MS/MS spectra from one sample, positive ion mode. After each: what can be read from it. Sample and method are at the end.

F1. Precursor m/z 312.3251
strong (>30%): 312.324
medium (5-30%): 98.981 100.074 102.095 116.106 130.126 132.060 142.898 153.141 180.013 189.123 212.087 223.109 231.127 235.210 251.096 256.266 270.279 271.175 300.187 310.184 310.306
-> Tentative composition C20H42NO+. A better scan would help confirm this. RT = 9.7 min

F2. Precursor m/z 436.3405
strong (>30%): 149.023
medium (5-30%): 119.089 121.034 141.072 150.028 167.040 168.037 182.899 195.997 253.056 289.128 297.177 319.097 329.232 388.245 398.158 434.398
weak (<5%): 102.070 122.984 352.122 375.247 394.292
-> Tentative composition C26H46NO4+. Estimated probability 0.52. RT = 9.5 min

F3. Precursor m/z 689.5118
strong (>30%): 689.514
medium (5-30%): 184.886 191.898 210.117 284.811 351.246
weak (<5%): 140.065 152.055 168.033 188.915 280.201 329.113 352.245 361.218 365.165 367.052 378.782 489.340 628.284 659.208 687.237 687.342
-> Tentative composition C38H74O8P+. A better scan would help confirm this. RT = 9.5 min

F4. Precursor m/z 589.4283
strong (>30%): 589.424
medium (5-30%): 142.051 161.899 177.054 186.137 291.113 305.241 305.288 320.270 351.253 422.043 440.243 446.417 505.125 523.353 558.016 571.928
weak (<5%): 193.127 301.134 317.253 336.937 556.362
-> Tentative composition C30H62NaO9+. This ion alone may not settle the call. RT = 8.0 min

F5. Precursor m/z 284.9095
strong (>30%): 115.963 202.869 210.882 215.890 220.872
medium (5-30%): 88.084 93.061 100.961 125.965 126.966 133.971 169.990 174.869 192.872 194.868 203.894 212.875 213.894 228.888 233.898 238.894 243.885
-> Likely inorganic or metal-containing ion. A better scan would help confirm this. Estimated probability 0.66. RT = 13.9 min

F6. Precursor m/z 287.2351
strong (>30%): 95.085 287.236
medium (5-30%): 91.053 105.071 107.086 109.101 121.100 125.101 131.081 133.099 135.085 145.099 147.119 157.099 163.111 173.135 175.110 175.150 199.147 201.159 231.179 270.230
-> The ion is C20H31O+. Much of the strong signal is not assigned to this ion. RT = 8.6 min

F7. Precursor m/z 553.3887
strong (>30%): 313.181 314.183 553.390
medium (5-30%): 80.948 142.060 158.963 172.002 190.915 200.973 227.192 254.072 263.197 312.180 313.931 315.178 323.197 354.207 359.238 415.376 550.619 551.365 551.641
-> Tentatively vitamin e succinate, Cc1c(C)c2c(c(C)c1OC(=O)CCC(=O)O)CCC(C)(CCCC(C)CCCC(C)CCCC(C)C)O2 or a related isomer (C33H54O5, [M+Na]+). A better scan would help confirm this. Estimated probability 0.56. RT = 10.3 min.
Chance of each structure for C33H54O5 [M+Na]+: vitamin e succinate, Cc1c(C)c2c(c(C)c1OC(=O)CCC(=O)O)CCC(C)(CCCC(C)CCCC(C)CCCC(C)C)O2 (0.56) | CC(=O)Oc1c(C)c(C)c2c(c1C)CC(OC(C)=O)C(C)(CCCC(C)CCCC(C)CCCC(C)C)O2 (0.09) | CC(=O)OCC(=O)Oc1c(C)c(C)c2c(c1C)CCC(C)(CCCC(C)CCCC(C)CCCC(C)C)O2 (0.04) | none of these (0.31)

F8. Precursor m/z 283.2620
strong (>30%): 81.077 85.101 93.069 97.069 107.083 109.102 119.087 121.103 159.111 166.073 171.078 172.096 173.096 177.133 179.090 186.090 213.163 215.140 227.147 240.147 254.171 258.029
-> Tentative composition C18H35O2+. A better scan would help confirm this. Much of the strong signal is not assigned to this ion. RT = 8.0 min

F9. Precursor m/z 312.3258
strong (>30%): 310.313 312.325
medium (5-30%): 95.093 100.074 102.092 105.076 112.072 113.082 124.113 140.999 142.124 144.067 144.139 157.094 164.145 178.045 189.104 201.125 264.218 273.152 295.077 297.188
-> By mass alone: 142.124 C8H16NO+. RT = 9.2 min

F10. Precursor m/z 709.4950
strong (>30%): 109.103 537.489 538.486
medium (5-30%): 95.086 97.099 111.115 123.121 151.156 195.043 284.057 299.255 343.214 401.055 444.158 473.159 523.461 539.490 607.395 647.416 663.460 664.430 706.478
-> Tentative composition C37H74O10P+. A better scan would help confirm this. RT = 10.2 min

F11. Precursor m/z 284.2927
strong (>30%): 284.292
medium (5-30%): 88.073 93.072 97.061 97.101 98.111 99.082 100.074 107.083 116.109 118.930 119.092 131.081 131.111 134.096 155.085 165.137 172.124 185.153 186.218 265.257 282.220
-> Tentative composition C18H38NO+. A better scan would help confirm this. RT = 8.8 min

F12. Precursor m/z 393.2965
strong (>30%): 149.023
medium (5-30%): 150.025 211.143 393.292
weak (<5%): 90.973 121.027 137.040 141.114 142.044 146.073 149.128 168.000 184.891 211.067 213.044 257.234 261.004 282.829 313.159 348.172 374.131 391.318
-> Tentative composition C24H41O4+. May be an in-source fragment. Estimated probability 0.59. RT = 9.4 min

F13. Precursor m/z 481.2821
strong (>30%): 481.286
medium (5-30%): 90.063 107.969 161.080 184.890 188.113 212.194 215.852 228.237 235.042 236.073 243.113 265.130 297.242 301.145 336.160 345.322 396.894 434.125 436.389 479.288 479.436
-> The ion is C28H43NaO3P+. This ion alone may not settle the call. RT = 9.5 min

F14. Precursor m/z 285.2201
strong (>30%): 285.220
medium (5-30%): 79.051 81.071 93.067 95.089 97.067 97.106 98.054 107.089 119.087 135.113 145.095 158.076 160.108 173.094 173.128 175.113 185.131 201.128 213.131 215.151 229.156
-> [M+H]+ of C20H28O; best candidate, uncertain: Lynestrenol, C#CC1(O)CCC2C3CCC4=CCCCC4C3CCC21C. Much of the strong signal is not assigned to this ion. RT = 7.8 min

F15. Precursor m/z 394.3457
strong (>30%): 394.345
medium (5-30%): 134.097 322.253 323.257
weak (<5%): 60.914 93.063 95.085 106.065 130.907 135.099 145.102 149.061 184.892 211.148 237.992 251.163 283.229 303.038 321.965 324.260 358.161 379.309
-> [M+H]+ of C28H43N; best candidate, uncertain: DODPA, CC(C)(C)CC(C)(C)c1ccc(Nc2ccc(C(C)(C)CC(C)(C)C)cc2)cc1. Class: Benzene and substituted derivatives. Estimated probability 0.52. RT = 10.1 min.
Chance of each structure for C28H43N [M+H]+: DODPA, CC(C)(C)CC(C)(C)c1ccc(Nc2ccc(C(C)(C)CC(C)(C)C)cc2)cc1 (0.52) | CCC(C)CC(C)(C)c1ccc(Nc2ccc(C(C)(C)CC(C)(C)C)cc2)cc1 (0.06) | none of these (0.42)

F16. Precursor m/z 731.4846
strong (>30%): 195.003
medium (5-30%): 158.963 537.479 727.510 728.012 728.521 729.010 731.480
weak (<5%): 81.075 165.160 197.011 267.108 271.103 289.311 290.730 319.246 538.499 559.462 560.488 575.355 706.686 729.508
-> Tentative composition C37H73NaO10P+. RT = 10.8 min

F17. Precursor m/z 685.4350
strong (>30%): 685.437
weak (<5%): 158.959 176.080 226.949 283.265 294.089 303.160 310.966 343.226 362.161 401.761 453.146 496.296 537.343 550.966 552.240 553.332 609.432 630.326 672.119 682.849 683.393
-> The ion is C42H63NaO4P+. This ion alone may not settle the call. RT = 11.6 min

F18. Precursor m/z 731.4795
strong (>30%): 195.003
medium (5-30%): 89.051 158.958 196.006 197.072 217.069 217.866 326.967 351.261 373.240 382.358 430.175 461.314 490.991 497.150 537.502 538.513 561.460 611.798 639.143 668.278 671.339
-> Tentative composition C37H73NaO10P+. RT = 11.3 min

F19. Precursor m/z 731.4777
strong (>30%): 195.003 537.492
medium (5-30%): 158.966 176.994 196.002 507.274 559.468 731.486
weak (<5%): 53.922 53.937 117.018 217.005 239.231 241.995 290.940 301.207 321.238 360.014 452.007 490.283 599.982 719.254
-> Tentative composition C37H73NaO10P+. RT = 14.0 min

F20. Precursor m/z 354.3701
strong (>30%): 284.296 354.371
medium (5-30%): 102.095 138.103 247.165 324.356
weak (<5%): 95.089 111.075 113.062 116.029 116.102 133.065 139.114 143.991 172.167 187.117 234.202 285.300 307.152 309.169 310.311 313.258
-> Main product ions: 310.311 C20H40NO+, 284.296 C18H38NO+. Ion C23H48NO+, likely [M+H]+ of C23H47NO; structure open. Estimated probability 0.75. RT = 9.8 min

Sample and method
Source given for the study: environmental samples
Acquired on: maXis
Preparation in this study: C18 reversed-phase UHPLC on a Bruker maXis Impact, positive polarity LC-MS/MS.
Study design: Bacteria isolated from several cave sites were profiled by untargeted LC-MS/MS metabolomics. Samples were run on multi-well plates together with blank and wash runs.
Setting: cave
Material: bacterial isolate
Project: Cave Bacteria Metabolic Profiling
